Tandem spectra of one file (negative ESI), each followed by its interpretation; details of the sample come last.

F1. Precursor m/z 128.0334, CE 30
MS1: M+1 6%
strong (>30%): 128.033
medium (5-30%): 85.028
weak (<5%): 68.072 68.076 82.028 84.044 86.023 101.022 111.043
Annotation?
Losses from the precursor: HCN to 101.022, HNCO to 85.028, CH2O2 to 82.028. No confident formula. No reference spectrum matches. Retention time: 8.1 min.

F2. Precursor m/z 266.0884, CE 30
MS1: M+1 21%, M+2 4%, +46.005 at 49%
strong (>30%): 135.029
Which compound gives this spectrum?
Likely formula C10H13N5O4 ([M-H]-, ion C10H12N5O4-). This scan alone may not settle the call. Confidence 0.93. Retention time: 8.1 min.
Structure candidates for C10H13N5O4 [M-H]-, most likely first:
- 2'-Deoxyguanosine, N=c1nc(O)c2ncn(C3CC(O)C(CO)O3)c2[nH]1 (0.07)
- NC1C(O)C(CO)OC1n1cnc2c(=O)[nH]cnc21 (0.04)
- Nc1nc2c(ncn2CC2(CO)OC2CO)c(=O)[nH]1 (0.03)
- not listed (0.86)
Fragment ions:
- 135.029 = C5H3N4O-

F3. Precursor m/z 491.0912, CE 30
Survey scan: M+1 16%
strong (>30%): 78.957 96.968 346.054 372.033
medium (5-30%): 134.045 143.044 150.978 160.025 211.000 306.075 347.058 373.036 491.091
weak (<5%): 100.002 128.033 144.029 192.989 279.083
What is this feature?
Ion formula C15H20N6O11P-; adduct and structure open. Confidence 0.99. Retention time: 8.1 min.
Fragment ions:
- 134.045 = C4H8NO4-
- 211.000 = C5H8O7P-
- 346.054 = C10H13N5O7P-
- 372.033 = C11H11N5O8P-
- 491.091 = C15H20N6O11P- (precursor)

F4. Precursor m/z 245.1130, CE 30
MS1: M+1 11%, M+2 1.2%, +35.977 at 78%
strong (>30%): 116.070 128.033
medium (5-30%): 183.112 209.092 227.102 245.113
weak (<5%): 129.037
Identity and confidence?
Ion formula C10H17N2O5-; adduct and structure open. This scan alone may not settle the call. Much of the strong signal is not assigned to this ion. Retention time: 8.1 min.

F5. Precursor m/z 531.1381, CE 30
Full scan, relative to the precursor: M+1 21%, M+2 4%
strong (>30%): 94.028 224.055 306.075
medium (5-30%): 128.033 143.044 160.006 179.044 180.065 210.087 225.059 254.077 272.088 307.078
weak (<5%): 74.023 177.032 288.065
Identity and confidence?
Tentative composition C20H27N4O11S-. Class: Carboxylic acids and derivatives. Confidence 0.53. Retention time: 8.1 min.
Fragment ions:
- 143.044 = C5H7N2O3-
- 160.006 = C5H6NO3S-
- 179.044 = C8H7N2O3-
- 180.065 = C9H10NO3-
- 210.087 = C9H12N3O3-
- 224.055 = C10H10NO5-
- 254.077 = C10H12N3O5-
- 272.088 = C10H14N3O6-

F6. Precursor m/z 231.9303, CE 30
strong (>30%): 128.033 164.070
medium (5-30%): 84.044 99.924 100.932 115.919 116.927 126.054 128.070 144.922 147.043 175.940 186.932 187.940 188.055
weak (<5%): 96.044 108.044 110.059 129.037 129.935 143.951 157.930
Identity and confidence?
Likely iron adduct ion: FeC5H4O7-. Confidence 0.73. The spectrum may be mixed. Retention time: 8.1 min.

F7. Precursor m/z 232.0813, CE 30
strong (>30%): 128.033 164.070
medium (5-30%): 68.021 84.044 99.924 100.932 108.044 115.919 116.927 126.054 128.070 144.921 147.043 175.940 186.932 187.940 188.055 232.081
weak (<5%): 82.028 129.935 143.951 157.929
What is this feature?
Tentative composition C9H14NO6-. This spectrum alone may not be enough to confirm it. The spectrum may be mixed. Retention time: 8.1 min.

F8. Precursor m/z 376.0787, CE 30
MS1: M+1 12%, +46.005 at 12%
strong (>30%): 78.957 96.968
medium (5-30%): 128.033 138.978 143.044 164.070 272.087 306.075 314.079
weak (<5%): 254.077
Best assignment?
Likely formula C14H20NO9P ([M-H]-, ion C14H19NO9P-). Much of the strong signal is not assigned to this ion. Retention time: 8.1 min.

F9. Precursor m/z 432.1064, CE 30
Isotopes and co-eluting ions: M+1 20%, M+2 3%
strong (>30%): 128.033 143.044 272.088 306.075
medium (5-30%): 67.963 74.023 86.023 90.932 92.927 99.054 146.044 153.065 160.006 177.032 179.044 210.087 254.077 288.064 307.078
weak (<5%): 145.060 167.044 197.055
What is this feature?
Likely formula C16H23N3O9S ([M-H]-, ion C16H22N3O9S-). Class: Carboxylic acids and derivatives. Confidence 0.85. Retention time: 8.1 min.
Fragment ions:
- 143.044 = C5H7N2O3-
- 146.044 = C5H8NO4-
- 160.006 = C5H6NO3S-
- 179.044 = C8H7N2O3-
- 197.055 = C8H9N2O4-
- 210.087 = C9H12N3O3-
- 254.077 = C10H12N3O5-
- 272.088 = C10H14N3O6-
- 288.064 = C10H14N3O5S-
- 306.075 = C10H16N3O6S-

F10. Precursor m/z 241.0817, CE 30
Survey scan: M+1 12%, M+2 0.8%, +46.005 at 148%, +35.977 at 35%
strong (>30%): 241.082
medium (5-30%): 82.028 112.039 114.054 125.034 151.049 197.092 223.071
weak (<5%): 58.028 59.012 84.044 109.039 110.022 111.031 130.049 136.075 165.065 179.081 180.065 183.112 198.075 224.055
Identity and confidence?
Likely formula C10H14N2O5 ([M-H]-, ion C10H13N2O5-). Retention time: 8.1 min.

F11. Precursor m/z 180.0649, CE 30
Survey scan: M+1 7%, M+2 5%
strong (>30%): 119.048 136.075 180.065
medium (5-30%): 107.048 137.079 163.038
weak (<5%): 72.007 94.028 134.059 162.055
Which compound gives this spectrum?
Losses from the precursor: NH3 to 163.038, CO2 to 136.075. No confident formula. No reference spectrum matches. Retention time: 8.1 min.

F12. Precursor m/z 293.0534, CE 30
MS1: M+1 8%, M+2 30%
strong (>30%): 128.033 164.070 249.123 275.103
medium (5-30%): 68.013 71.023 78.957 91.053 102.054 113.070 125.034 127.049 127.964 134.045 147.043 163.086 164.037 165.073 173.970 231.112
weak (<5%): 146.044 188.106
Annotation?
Ion formula C10H14ClN2O6-; adduct and structure open. This scan alone may not settle the call. Retention time: 8.1 min.

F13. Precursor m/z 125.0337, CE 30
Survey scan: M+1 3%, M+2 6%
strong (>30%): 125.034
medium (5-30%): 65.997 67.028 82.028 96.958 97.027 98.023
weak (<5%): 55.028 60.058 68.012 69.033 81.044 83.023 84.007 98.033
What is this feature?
Losses from the precursor: HCN to 98.023, C2H2O to 83.023, HNCO to 82.028, CO2 to 81.044. No confident formula. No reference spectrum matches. Retention time: 8.2 min.

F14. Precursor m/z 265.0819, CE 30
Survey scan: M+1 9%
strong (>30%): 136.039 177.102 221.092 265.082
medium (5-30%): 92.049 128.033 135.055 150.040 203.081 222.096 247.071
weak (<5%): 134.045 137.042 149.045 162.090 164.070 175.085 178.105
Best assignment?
Ion formula C12H13N2O5-; adduct and structure open. This scan alone may not settle the call. Retention time: 8.2 min.

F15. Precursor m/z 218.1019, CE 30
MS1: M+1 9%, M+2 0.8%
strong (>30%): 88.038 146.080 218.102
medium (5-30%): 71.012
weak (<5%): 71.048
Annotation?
Ion formula C9H16NO5-; adduct and structure open. Retention time: 8.2 min.

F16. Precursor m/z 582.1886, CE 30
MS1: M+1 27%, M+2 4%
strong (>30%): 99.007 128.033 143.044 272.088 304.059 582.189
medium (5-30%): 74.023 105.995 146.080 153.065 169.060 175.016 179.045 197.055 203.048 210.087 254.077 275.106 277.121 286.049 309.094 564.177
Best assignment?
Likely formula C21H37N5O10S2 ([M-H]-, ion C21H36N5O10S2-). Confidence 0.76. Retention time: 8.2 min.
Fragment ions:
- 153.065 = C7H9N2O2-
- 169.060 = C5H7N5O2-•
- 179.045 = C8H7N2O3-
- 197.055 = C8H9N2O4-
- 210.087 = C9H12N3O3-
- 564.177 = C21H34N5O9S2- loss of H2O
- 582.189 = C21H36N5O10S2- (precursor)

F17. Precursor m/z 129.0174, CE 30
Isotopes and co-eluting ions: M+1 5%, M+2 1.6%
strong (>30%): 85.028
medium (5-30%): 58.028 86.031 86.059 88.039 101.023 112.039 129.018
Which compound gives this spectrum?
Losses from the precursor: CO to 101.023, CO2 to 85.028. No confident formula. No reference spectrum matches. Retention time: 8.2 min.

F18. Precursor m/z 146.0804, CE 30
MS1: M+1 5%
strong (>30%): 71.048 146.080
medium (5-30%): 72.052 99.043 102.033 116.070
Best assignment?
Losses from the precursor: CH2O to 116.070, C2H5NO2 to 71.048. No confident formula. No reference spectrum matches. Retention time: 8.2 min.

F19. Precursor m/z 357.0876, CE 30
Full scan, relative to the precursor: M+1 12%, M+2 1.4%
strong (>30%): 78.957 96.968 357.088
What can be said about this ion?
Ion formula C11H22N2O7PS-; adduct and structure open. This scan alone may not settle the call. Much of the strong signal is not assigned to this ion. Retention time: 8.2 min.

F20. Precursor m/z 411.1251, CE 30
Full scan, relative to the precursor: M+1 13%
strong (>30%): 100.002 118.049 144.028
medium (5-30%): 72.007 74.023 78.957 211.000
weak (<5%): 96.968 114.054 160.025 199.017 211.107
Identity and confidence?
Likely N6-Threonylcarbamoyladenosine, CC(O)C(NC(=O)Nc1ncnc2c1ncn2C1OC(CO)C(O)C1O)C(=O)O (C15H20N6O8, [M-H]-). Confidence 0.85. Retention time: 8.2 min.
Structure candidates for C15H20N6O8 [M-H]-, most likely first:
- N6-Threonylcarbamoyladenosine, CC(O)C(NC(=O)Nc1ncnc2c1ncn2C1OC(CO)C(O)C1O)C(=O)O (0.85)
- not listed (0.15)

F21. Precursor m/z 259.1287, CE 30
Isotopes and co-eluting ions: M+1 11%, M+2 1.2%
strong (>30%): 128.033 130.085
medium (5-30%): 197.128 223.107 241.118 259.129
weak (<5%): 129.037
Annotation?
Ion formula C11H19N2O5-; adduct and structure open. This scan alone may not settle the call. Retention time: 8.3 min.

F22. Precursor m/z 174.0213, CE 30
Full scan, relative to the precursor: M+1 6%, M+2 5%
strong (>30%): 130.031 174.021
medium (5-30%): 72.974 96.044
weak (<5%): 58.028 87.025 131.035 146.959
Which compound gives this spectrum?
Tentative composition C6H8NO3S-. Retention time: 8.3 min.

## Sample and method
Sample origin: Homo sapiens
Study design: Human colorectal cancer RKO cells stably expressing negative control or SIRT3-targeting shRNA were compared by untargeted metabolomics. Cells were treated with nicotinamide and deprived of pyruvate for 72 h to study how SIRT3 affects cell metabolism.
Sample: strain: RKO; treatment: nicotinamide 10 mM for 6 h, then pyruvate deprivation; material: colorectal cancer cells; genotype: wild type (negative control shRNA); time: 72 h pyruvate deprivation; method: negative mode, HSS T3 reversed phase
Data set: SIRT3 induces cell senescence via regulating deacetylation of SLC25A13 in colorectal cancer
